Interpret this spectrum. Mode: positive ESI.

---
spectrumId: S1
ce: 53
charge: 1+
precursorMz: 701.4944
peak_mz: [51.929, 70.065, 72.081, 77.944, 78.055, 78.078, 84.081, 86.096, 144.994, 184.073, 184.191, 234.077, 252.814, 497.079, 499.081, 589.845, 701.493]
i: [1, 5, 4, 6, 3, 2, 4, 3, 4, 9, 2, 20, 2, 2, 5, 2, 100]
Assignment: Low-mass fragments fit 86.096 C5H12N+, 84.081 C5H10N+, 78.055 C2H8NO2+, 72.081 C4H10N+, 70.065 C4H8N+. Possible markers: 84.081 (lysine or pipecolate immonium), 70.065 (proline immonium). No confident formula. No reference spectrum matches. RT = 11.4 min

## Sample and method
MS platform: Thermo Q Exactive Orbitrap
Method: MS/MS positive mode
Run type: pooled QC
This injection: material: Cultured cells; chromatography: HILIC; SeQuant ZIC-pHILIC (150 x 4.2 mm, 5 um)
Study: Chemoresistant Cancer Cell Lines are Characterized by Migratory, Amino Acid Metabolism, Protein Catabolism and IFN1 Signalling Perturbations
